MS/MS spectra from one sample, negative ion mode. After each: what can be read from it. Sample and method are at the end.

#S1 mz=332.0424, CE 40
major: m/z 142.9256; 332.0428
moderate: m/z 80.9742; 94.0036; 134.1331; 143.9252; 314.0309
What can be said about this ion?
Likely inorganic or metal-containing ion. A better scan would help confirm this. Confidence 0.78. It comes off at 730 s.

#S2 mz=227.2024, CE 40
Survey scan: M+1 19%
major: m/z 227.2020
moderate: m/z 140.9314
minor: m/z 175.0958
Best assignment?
Composition C14H27O2-; not identified further. A better scan would help confirm this. It comes off at 731 s.

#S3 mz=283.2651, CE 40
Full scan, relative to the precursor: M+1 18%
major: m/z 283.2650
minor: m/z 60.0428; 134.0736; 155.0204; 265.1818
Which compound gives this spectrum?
Tentative composition C18H35O2-. It comes off at 731 s.

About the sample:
Sample origin: Mus musculus
Acquired on: Thermo Q Exactive HF hybrid Orbitrap
Sample: genotype: FMR1 knockout; material: anterior cingulate cortex; chromatography: Reversed phase; Thermo Hypersil GOLD aQ (100 x 2.1mm,1.9um); sample source: Anterior Cingulate Cortex
Project: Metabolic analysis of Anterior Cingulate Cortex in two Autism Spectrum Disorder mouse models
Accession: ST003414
